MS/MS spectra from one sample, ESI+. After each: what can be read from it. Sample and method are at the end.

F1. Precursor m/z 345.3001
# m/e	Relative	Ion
57.072	5
71.086	3
199.025	4
235.240	3
253.252	22	C17H33O+ loss of C3H8O3
271.262	8	C17H35O2+ loss of C3H6O2
327.289	100	C20H39O3+ loss of H2O
328.080	17
331.320	4
345.300	26	precursor
ID: Tentatively the lipid MG 17:0 (C20H40O4, [M+H]+). RT 3.3 min.

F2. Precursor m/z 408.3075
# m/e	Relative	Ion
149.022	100	C8H5O3+
167.033	15	C8H7O4+
191.069	9	C11H11O3+
209.080	6	C11H13O4+ loss of C13H29N
236.160	4
250.177	6
279.158	9	C16H23O4+ loss of C8H19N
311.293	16	C20H39O2+ loss of C4H3NO2
334.307	4	C22H40NO+ loss of C2H2O3
359.248	5
383.330	9
391.280	26
400.378	17
408.309	6	precursor
ID: Ion C24H42NO4+, likely [M+NH4]+ of C24H38O4; structure open. Likely class: Benzene and substituted derivatives. RT 3.4 min.
Chance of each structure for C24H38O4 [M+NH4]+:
  Bis(2-ethylhexyl) terephthalate, CCCCC(CC)COC(=O)c1ccc(C(=O)OCC(CC)CCCC)cc1: 0.30
  bis(2-ethylhexyl) benzene-1,3-dicarboxylate, CCCCC(CC)COC(=O)c1cccc(C(=O)OCC(CC)CCCC)c1: 0.09
  dioctyl benzene-1,4-dicarboxylate, CCCCCCCCOC(=O)c1ccc(C(=O)OCCCCCCCC)cc1: 0.06
  bis(6-methylheptyl) benzene-1,3-dicarboxylate, CC(C)CCCCCOC(=O)c1cccc(C(=O)OCCCCCC(C)C)c1: 0.04
  dioctyl benzene-1,3-dicarboxylate, CCCCCCCCOC(=O)c1cccc(C(=O)OCCCCCCCC)c1: 0.04
  other: 0.47

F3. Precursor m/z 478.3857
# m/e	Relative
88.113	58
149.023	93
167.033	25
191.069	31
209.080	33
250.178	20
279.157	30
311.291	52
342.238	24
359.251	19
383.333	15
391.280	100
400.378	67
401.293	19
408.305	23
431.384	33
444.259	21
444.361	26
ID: Ion formula probably C29H52NO4+. This scan alone may not settle the call. RT 3.4 min.

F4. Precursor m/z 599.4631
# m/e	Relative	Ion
219.174	100	C15H23O+
220.175	4
391.285	4
580.371	4
597.396	41
599.462	17	precursor
ID: Ion formula probably C36H64NaO5+. This ion alone may not settle the call. RT 3.4 min.

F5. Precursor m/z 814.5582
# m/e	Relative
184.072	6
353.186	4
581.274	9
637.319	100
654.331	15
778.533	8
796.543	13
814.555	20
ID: Ion formula probably C44H81NO10P+. This scan alone may not settle the call. Much of the strong signal is not assigned to this ion. RT 3.4 min.

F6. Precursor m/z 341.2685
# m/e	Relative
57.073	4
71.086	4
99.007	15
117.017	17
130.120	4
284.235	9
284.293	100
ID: Ion C20H37O4+, likely [M+H]+ of C20H36O4; structure open. Much of the strong signal is not assigned to this ion. RT 3.4 min.

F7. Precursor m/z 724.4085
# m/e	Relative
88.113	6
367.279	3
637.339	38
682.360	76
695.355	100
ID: Neutral losses: C3H6 to 682.360. Low-mass fragments fit 88.113 C5H14N+. RT 3.5 min.

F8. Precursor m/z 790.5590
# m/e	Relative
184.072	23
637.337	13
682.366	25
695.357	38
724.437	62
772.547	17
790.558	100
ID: Ion formula probably C42H81NO10P+. This scan alone may not settle the call. RT 3.5 min.

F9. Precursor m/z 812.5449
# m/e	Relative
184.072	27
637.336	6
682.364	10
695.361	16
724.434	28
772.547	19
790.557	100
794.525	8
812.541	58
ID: Ion formula probably C42H80NNaO10P+. This ion alone may not settle the call. RT 3.5 min.

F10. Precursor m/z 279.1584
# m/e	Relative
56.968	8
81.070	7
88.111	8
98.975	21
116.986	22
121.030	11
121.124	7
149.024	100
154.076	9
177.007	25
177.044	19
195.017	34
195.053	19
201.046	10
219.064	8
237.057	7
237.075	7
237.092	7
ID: Ion C16H23O4+, likely [M+H]+ of C16H22O4; structure open. Much of the strong signal is not assigned to this ion. RT 3.5 min.

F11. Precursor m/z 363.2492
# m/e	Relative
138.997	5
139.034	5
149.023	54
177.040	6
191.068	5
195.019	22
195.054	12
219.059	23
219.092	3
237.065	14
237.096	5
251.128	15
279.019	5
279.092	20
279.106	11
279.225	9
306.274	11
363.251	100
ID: Ion formula probably C20H36NaO4+. This scan alone may not settle the call. RT 3.5 min.

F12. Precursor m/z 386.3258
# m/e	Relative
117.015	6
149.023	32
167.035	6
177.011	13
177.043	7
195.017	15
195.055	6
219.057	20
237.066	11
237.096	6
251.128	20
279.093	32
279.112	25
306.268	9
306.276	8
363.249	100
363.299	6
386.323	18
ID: Ion formula probably C22H44NO4+. Much of the strong signal is not assigned to this ion. RT 3.5 min.

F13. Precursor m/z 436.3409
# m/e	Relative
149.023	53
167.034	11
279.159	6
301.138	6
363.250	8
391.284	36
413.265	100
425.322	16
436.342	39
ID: The ion is C26H46NO4+. This scan alone may not settle the call. RT 3.5 min.

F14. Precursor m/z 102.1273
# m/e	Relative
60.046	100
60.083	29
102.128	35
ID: Ion formula probably C6H16N+. Much of the strong signal is not assigned to this ion. RT 3.5 min.

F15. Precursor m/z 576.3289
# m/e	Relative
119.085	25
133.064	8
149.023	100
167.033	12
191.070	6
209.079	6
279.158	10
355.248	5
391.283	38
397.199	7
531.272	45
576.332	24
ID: Formula candidates: C28H51NO9P+ (95% of fragment height). Neutral losses: C2H7N to 531.272. Low-mass fragments fit 119.085 C9H11+. RT 3.6 min.

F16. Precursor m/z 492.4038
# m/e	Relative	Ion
60.083	3
102.127	46	C6H16N+
149.023	12	C8H5O3+
150.026	9
167.033	3
192.071	3
211.084	6
251.045	3
280.163	3
393.289	15	C23H39NO4+•
419.229	4
429.239	15
429.316	7
475.297	11
478.355	4
478.388	100	C29H52NO4+ loss of CH2
492.404	16	precursor
ID: Ion formula probably C30H54NO4+. RT 3.6 min.

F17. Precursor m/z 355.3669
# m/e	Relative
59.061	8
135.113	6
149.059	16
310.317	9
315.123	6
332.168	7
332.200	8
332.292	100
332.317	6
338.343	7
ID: Ion formula probably C22H47N2O+. This scan alone may not settle the call. Much of the strong signal is not assigned to this ion. RT 3.7 min.

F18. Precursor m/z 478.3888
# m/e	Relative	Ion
88.113	100	C5H14N+
383.334	4
401.340	25	C27H45O2+ loss of C2H7NO2
429.240	11
478.389	44	precursor
ID: Ion formula probably C29H52NO4+. Likely class: Steroids and steroid derivatives. RT 3.9 min.

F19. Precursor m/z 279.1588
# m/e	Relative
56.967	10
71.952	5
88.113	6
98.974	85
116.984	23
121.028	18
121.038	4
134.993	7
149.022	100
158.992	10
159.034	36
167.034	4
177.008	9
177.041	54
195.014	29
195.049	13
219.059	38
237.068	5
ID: The ion is C16H23O4+. Much of the strong signal is not assigned to this ion. RT 3.9 min.

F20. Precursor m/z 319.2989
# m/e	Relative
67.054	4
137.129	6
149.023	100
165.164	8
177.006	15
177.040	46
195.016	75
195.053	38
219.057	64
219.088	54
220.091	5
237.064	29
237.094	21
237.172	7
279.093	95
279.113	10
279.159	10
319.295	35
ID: Ion formula probably C22H39O+. This ion alone may not settle the call. Much of the strong signal is not assigned to this ion. RT 3.9 min.

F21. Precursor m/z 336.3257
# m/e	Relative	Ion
55.057	8
67.056	5
69.072	8
81.070	7	C6H9+
95.087	5
121.099	7
123.116	8	C9H15+
133.099	5
135.116	9	C10H15+
137.131	5	C10H17+ loss of C12H25NO
147.116	6	C11H15+ loss of C11H27NO
149.023	7
195.017	6
219.057	12
279.094	16
301.288	21	C22H37+ loss of H2O + NH3
319.299	76	C22H39O+ loss of NH3
336.325	100	precursor
ID: Ion formula probably C22H42NO+. RT 3.9 min.

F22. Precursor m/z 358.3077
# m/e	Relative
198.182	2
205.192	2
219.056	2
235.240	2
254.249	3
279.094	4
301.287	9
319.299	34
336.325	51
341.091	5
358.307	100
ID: Ion formula probably C22H41NNaO+. This ion alone may not settle the call. RT 3.9 min.

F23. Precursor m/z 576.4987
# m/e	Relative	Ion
279.230	26	C18H31O2+
301.286	4	C22H37+
319.299	18	C22H39O+
336.324	30	C22H42NO+
341.091	4
358.307	100
449.336	27
531.264	6
541.460	6	C36H61O3+ loss of H2O + NH3
559.474	24	C36H63O4+ loss of NH3
576.497	20	precursor
ID: Ion formula probably C36H66NO4+. RT 3.9 min.

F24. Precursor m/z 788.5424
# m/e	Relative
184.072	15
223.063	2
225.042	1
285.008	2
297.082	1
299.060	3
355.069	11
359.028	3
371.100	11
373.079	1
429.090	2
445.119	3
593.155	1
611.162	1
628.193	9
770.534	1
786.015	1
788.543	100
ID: The ion is C42H79NO10P+. This scan alone may not settle the call. RT 3.9 min.

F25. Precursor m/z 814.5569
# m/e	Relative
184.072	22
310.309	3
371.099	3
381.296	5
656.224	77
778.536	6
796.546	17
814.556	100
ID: Ion formula probably C44H81NO10P+. RT 3.9 min.

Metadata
Run type: pooled QC
Dataset: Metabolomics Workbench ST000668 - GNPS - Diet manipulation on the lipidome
